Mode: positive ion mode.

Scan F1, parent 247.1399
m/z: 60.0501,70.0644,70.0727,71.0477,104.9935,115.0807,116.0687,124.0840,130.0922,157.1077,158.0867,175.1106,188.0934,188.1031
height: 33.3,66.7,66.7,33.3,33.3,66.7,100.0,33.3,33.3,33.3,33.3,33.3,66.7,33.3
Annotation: Ion formula probably C9H19N4O4+. A better scan would help confirm this. Elutes at 5.6 min.

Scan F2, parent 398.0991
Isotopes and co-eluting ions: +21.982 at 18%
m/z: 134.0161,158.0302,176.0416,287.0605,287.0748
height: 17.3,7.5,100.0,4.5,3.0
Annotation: Ranked ion formulas (unconfirmed): C16H20N3O7S+ 0.11. Elutes at 5.6 min.

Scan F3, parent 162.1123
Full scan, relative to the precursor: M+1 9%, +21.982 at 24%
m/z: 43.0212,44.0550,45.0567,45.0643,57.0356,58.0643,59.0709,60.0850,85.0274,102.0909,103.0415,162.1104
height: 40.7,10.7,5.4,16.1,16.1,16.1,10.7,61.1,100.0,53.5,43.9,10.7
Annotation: The ion is C7H16NO3+. A better scan would help confirm this. Some main peaks are unassigned, so the spectrum may be mixed. Elutes at 5.7 min.

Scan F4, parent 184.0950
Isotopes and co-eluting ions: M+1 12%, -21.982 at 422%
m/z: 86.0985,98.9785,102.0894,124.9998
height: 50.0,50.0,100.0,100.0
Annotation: The ion is C7H15NNaO3+. Another ion of the same compound would help confirm this. Some main peaks are unassigned, so the spectrum may be mixed. Elutes at 5.7 min.

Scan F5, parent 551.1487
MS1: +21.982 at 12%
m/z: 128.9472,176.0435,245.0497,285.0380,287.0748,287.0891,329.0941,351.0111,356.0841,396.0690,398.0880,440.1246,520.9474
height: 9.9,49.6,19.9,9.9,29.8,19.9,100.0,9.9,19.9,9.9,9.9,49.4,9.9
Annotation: Ranked ion formulas (unconfirmed): C24H27N2O13+ 0.16. Elutes at 5.7 min.

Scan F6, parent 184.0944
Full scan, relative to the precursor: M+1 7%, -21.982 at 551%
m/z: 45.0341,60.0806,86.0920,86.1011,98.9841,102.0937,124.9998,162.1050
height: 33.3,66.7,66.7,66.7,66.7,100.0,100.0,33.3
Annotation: The ion is C7H15NNaO3+. Another ion of the same compound would help confirm this. Some main peaks are unassigned, so the spectrum may be mixed. Elutes at 5.7 min.

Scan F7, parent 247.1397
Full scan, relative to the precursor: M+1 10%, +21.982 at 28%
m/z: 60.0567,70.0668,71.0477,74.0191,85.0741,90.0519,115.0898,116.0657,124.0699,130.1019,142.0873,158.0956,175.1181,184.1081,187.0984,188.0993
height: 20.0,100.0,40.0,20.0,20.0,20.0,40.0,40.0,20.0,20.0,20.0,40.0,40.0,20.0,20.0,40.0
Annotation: Ion formula probably C9H19N4O4+. A better scan would help confirm this. Some main peaks are unassigned, so the spectrum may be mixed. Elutes at 5.7 min.

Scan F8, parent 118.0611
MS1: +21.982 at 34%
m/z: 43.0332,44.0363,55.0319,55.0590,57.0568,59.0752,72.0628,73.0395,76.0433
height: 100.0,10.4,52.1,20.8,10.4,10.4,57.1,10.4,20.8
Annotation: C3H8N3O2+; most likely C3H7N3O2 as [M+H]+. No structure assigned. Some main peaks are unassigned, so the spectrum may be mixed. Elutes at 5.7 min.

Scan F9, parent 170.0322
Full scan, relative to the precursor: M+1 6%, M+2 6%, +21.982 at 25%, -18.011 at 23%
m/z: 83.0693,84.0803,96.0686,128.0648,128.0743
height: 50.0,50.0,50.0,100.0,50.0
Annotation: The ion is C4H9KN3O2+. Another ion of the same compound would help confirm this. Elutes at 5.7 min.

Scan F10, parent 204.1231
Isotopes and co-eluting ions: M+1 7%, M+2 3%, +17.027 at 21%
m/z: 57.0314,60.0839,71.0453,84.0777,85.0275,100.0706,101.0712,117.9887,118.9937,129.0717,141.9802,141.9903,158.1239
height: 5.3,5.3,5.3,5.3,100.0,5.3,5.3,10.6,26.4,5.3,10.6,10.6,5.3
label: -,-,-,-,C4H5O2+,-,-,-,-,-,-,-,-
Annotation: Ion formula probably C9H18NO4+. The call may need more than this one scan. (p = 0.78). Elutes at 5.7 min.

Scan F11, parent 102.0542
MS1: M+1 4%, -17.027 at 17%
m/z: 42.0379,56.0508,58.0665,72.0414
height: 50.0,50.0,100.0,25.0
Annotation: The ion is C4H8NO2+. Elutes at 5.7 min.

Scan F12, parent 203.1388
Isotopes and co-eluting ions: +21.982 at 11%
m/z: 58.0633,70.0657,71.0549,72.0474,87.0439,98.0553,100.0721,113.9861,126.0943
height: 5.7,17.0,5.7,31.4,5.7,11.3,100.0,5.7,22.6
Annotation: The ion is C9H19N2O3+. Another ion of the same compound would help confirm this. Some main peaks are unassigned, so the spectrum may be mixed. Elutes at 5.7 min.

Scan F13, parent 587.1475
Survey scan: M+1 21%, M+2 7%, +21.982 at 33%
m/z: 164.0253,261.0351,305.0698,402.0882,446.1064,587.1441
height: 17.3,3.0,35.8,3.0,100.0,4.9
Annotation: Ranked ion formulas (unconfirmed): C20H32N2O16P+ 0.31. Elutes at 5.7 min.

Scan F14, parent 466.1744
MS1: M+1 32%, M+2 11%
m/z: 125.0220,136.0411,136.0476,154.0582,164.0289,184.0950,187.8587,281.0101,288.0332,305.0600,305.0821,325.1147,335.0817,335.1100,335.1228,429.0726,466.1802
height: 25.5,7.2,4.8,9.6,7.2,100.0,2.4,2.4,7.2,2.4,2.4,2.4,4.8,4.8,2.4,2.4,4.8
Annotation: Unassigned. Elutes at 5.7 min.

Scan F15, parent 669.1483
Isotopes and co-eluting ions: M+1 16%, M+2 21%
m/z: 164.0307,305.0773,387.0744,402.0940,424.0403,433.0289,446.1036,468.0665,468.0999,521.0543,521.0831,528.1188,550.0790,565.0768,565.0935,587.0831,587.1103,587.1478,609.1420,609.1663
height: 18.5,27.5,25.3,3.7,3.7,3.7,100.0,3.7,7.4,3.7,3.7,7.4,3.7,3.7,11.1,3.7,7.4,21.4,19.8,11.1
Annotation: Ranked ion formulas (unconfirmed): C36H30O11P+ 0.32. Elutes at 5.7 min.

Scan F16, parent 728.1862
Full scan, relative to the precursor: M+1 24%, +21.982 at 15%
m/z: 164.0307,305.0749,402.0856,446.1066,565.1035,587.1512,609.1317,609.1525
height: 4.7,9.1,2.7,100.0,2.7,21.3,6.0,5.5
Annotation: Ranked ion formulas (unconfirmed): C27H38NO22+ 0.16. Elutes at 5.7 min.

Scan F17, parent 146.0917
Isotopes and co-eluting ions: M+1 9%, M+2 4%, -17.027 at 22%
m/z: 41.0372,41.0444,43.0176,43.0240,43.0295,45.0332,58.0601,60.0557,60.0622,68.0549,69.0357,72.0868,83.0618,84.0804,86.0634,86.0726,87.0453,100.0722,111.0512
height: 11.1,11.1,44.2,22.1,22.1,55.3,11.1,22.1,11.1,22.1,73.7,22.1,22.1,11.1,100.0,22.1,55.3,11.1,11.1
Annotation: Tentatively 4-guanidinobutanoic acid, NC(N)=NCCCC(=O)O (C5H11N3O2, [M+H]+). Some main peaks are unassigned, so the spectrum may be mixed. Elutes at 5.7 min.

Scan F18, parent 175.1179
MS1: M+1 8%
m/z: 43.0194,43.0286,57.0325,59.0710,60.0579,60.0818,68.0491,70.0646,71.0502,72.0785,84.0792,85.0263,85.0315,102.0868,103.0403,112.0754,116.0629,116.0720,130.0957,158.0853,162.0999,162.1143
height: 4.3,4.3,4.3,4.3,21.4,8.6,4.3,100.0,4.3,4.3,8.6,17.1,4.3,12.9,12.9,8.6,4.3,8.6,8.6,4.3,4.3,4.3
label: -,-,C3H5O+,-,-,C3H10N+,C4H6N+,C4H8N+,C4H7O+,-,-,-,-,-,-,-,-,-,-,-,-,-
Annotation: [M+H]+ of C6H14N4O2; a weak lead is Arginine, NC(N)=NCCCC(N)C(=O)O or something close to it. Likely class: Carboxylic acids and derivatives. (p = 0.52). Elutes at 5.7 min.
Structure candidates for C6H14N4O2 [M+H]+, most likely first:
Arginine, NC(N)=NCCCC(N)C(=O)O: 41%
other: 59%

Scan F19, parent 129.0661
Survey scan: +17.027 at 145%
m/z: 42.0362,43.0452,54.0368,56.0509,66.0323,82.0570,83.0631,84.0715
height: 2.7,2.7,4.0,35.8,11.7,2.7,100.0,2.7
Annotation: The ion is C5H9N2O2+. A better scan would help confirm this. Elutes at 5.7 min.

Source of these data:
Organism: Homo sapiens
Mass spectrometer: ABI Sciex 6600 TripleTOF
Genotype: circLARP2 knockout
Strain: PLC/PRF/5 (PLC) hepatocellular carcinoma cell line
Material: Cultured cells
Run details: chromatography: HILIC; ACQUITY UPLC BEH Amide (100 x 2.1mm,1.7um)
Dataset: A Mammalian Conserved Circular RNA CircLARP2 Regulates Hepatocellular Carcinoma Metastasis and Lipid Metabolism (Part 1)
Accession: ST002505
